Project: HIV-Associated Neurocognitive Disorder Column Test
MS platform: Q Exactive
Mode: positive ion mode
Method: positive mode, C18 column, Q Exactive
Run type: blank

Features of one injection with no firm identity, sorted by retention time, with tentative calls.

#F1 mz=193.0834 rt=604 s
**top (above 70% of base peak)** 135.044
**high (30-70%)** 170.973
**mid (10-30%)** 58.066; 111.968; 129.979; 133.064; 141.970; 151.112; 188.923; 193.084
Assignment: Best ion formula, uncertain: C9H14NaO3+. The call may need more than this one scan.

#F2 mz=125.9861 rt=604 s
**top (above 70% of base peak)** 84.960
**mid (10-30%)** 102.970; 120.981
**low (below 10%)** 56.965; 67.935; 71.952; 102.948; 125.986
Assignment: Likely calcium adduct ion: CaC3H4NO2+.

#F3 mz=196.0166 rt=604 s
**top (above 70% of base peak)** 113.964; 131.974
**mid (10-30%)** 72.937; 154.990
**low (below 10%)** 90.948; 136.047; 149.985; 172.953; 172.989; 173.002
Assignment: Likely inorganic or metal-containing ion.

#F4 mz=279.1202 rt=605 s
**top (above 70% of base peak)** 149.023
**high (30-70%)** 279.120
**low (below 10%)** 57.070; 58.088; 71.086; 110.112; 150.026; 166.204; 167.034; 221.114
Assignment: Ranked ion formulas (unconfirmed): C13H20NaO5+ (score 0.09, explains 62%).

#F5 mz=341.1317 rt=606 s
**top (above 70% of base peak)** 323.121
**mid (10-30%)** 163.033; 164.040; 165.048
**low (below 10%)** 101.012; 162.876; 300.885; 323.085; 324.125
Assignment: Best ion formula, uncertain: C19H21N2O2S+.
Peak formulas, by exact mass: 163.033: C8H7N2S+; 164.040: C8H8N2S+•; 165.048: C8H9N2S+; 323.121: C19H19N2OS+

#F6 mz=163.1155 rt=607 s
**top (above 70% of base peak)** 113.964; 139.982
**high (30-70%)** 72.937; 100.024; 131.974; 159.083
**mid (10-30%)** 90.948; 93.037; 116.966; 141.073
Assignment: Best ion formula, uncertain: C8H19OS+. The call may need more than this one scan. Some main peaks are unassigned, so the spectrum may be mixed.

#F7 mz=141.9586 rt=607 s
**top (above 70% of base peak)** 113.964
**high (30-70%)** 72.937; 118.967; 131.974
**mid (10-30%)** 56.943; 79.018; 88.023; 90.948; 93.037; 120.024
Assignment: Likely inorganic or metal-containing ion.

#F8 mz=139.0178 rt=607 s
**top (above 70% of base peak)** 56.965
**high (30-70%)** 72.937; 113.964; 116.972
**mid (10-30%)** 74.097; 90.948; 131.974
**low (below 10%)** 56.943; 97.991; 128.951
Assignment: Likely inorganic or metal-containing ion.

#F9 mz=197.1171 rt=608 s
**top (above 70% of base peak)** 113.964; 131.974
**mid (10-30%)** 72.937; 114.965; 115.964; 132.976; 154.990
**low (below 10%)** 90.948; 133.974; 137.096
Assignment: Likely formula C11H16O3 ([M+H]+, ion C11H17O3+). Some main peaks are unassigned, so the spectrum may be mixed.

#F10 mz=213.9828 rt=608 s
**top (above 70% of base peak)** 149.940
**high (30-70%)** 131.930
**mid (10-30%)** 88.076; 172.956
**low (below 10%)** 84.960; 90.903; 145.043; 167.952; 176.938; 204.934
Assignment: Likely inorganic or metal-containing ion.

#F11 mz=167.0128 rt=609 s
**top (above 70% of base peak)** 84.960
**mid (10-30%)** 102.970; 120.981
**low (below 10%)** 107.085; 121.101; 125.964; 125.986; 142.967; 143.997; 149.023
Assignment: Likely inorganic or metal-containing ion.

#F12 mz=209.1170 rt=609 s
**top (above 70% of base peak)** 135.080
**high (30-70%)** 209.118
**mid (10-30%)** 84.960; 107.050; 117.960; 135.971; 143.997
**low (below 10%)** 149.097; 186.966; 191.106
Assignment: Best ion formula, uncertain: C12H17O3+. The call may need more than this one scan.
Peak formulas, by exact mass: 107.050: C7H7O+; 135.080: C9H11O+; 149.097: C10H13O+; 191.106: C12H15O2+; 209.118: precursor

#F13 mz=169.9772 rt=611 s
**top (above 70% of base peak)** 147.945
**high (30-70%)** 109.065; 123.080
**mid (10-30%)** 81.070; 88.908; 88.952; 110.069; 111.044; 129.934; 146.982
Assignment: Likely inorganic or metal-containing ion.

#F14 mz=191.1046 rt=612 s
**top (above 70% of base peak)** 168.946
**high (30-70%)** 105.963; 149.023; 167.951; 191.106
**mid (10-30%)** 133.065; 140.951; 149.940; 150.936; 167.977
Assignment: Not annotated.

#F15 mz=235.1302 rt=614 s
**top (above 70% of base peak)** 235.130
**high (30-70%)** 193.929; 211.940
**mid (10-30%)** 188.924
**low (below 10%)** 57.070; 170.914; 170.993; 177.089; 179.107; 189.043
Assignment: Fragments with one fitting formula: 57.070 C4H9+.

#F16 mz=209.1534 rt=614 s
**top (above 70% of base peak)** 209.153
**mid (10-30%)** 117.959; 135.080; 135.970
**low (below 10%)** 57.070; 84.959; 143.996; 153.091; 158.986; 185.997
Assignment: Best ion formula, uncertain: C13H21O2+. The call may need more than this one scan.

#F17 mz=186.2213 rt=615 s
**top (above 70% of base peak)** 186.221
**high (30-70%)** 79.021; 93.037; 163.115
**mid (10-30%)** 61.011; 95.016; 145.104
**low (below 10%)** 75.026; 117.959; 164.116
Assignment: Best ion formula, uncertain: C12H28N+. May be an in-source fragment. Some main peaks are unassigned, so the spectrum may be mixed.

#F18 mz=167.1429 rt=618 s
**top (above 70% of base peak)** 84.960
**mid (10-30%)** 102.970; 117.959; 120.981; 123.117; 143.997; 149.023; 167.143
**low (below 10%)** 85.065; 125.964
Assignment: Best ion formula, uncertain: C11H19O+. The call may need more than this one scan. Some main peaks are unassigned, so the spectrum may be mixed.

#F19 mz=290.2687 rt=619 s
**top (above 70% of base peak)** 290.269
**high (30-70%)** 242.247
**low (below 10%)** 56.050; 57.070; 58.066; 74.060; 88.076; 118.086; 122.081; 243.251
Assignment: Tentatively N,N-bis(2-hydroxyethyl)dodecan-1-amine oxide, CCCCCCCCCCCC[N+]([O-])(CCO)CCO or a related isomer (C16H35NO3, [M+H]+). Class: Organonitrogen compounds.
Candidates for C16H35NO3 [M+H]+, with the chance of each: 0.31 N,N-bis(2-hydroxyethyl)dodecan-1-amine oxide, CCCCCCCCCCCC[N+]([O-])(CCO)CCO; 0.69 other
Peak formulas, by exact mass: 56.050: C3H6N+; 57.070: C4H9+; 58.066: C3H8N+; 74.060: C3H8NO+; 88.076: C4H10NO+; 118.086: C5H12NO2+; 122.081: C4H12NO3+; 242.247: C15H32NO+; 290.269: precursor

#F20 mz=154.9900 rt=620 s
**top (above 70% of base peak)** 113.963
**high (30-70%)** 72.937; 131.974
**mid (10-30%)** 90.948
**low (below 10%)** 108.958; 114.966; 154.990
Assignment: Likely inorganic or metal-containing ion.

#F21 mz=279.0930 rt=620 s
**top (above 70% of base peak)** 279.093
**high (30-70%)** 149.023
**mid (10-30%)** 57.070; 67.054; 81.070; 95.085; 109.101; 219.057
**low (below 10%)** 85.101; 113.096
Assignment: Best ion formula, uncertain: C18H16OP+.

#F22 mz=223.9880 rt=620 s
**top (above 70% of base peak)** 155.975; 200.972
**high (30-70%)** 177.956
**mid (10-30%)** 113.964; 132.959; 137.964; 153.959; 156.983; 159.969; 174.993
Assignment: Likely inorganic or metal-containing ion.

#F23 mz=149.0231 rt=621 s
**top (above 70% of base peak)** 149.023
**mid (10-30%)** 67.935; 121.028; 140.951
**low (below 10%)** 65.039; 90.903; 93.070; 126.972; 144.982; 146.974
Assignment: The ion is C8H5O3+.

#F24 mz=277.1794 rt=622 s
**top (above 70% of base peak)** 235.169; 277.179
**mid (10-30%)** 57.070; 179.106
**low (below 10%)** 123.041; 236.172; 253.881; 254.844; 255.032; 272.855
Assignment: Ranked ion formulas (unconfirmed): C17H25O3+ (score 0.71, explains 46%). If C17H25O3+: peaks explained: 235.169 C15H23O2+, 179.106 C11H15O2+, 57.070 C4H9+. Mass differences fit C2H2O to 235.169.

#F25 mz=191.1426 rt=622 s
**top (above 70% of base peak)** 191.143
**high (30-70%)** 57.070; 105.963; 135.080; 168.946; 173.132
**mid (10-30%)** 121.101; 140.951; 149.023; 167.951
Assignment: The ion is C13H19O+.
Peak formulas, by exact mass: 57.070: C4H9+; 121.101: C9H13+; 135.080: C9H11O+; 173.132: C13H17+; 191.143: precursor

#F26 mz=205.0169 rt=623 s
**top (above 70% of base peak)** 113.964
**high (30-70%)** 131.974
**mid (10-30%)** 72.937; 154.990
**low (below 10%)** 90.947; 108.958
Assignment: Likely inorganic or metal-containing ion.

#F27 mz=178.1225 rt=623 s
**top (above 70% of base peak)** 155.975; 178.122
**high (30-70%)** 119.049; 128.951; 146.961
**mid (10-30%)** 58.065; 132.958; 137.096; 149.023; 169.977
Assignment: Best ion formula, uncertain: C11H16NO+. The call may need more than this one scan. Some main peaks are unassigned, so the spectrum may be mixed.

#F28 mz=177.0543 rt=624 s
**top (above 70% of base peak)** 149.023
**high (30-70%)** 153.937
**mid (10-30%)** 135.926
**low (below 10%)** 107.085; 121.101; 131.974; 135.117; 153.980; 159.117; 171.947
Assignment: [M+H-H2O]+ of C10H10O4; best candidate, uncertain: Monoethyl phthalate, CCOC(=O)c1ccccc1C(=O)O.
Candidates for C10H10O4 [M+H-H2O]+, with the chance of each: 0.62 Monoethyl phthalate, CCOC(=O)c1ccccc1C(=O)O; 0.38 other
Peak formulas, by exact mass: 149.023: C8H5O3+

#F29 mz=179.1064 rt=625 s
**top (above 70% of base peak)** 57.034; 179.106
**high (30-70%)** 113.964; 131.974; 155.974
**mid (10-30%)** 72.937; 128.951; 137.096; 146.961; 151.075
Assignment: Likely formula C11H14O2 ([M+H]+, ion C11H15O2+).

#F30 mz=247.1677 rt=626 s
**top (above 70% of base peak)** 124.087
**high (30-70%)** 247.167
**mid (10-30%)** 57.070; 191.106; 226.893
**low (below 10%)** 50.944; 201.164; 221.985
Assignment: Possibly a dimer of the ion at 124.087. Mass differences fit C4H8 to 191.106. Fragments with one fitting formula: 124.087 C6H10N3+, 57.070 C4H9+.

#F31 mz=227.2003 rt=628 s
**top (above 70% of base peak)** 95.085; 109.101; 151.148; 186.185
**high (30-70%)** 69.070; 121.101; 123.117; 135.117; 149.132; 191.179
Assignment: Likely formula C14H26O2 ([M+H]+, ion C14H27O2+).
Peak formulas, by exact mass: 69.070: C5H9+; 95.085: C7H11+; 109.101: C8H13+; 121.101: C9H13+; 123.117: C9H15+; 149.132: C11H17+; 151.148: C11H19+; 191.179: C14H23+

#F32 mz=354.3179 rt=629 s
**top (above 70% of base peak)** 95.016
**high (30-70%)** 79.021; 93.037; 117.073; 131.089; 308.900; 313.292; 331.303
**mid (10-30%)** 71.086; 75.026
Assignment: Fragments with one fitting formula: 71.086 C5H11+.

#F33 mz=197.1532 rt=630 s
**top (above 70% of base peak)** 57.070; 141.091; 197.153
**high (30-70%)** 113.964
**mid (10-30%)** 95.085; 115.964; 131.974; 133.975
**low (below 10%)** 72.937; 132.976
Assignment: Best ion formula, uncertain: C12H21O2+. The call may need more than this one scan.
Candidates for C12H20O2 [M+H]+, with the chance of each: 0.32 2-tert-butyl-5,5-dimethylcyclohexane-1,3-dione, CC1(C)CC(=O)C(C(C)(C)C)C(=O)C1; 0.04 5,5-dimethyl-3-(2-methylpropoxy)cyclohex-2-en-1-one, CC(C)COC1=CC(=O)CC(C)(C)C1; 0.64 other
Peak formulas, by exact mass: 57.070: C4H9+; 95.085: C7H11+; 141.091: C8H13O2+; 197.153: precursor

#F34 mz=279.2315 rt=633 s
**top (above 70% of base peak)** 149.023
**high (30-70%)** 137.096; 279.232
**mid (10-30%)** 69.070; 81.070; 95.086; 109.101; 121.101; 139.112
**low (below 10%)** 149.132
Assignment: The ion is C18H31O2+.
Peak formulas, by exact mass: 69.070: C5H9+; 81.070: C6H9+; 95.086: C7H11+; 109.101: C8H13+; 121.101: C9H13+; 137.096: C9H13O+; 139.112: C9H15O+; 149.132: C11H17+; 279.232: precursor
